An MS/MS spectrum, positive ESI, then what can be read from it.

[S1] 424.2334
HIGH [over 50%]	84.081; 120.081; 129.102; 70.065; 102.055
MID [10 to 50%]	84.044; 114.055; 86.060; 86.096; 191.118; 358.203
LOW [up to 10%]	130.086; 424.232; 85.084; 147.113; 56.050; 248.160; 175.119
Fragments with one fitting formula: 129.102 C6H13N2O+, 120.081 C8H10N+, 114.055 C5H8NO2+, 102.055 C4H8NO2+, 86.060 C4H8NO+, 84.081 C5H10N+, 84.044 C4H6NO+, 70.065 C4H8N+. Possible markers: 120.081 (phenylalanine immonium), 84.081 (lysine or pipecolate immonium), 84.044 (glutamate or glutamine fragment). Candidate ion formulas, none certain: C23H30N5O3+ (score 0.46, explains 90%). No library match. It comes off at 191 s.

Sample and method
Species: Mus musculus
Mass spectrometer: Q Exactive
Preparation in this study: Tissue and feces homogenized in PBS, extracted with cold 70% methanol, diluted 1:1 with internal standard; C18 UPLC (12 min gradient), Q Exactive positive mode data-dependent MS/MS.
Extract: 70% methanol
Material: ileum
Study: BAAT knockout mouse metabolome
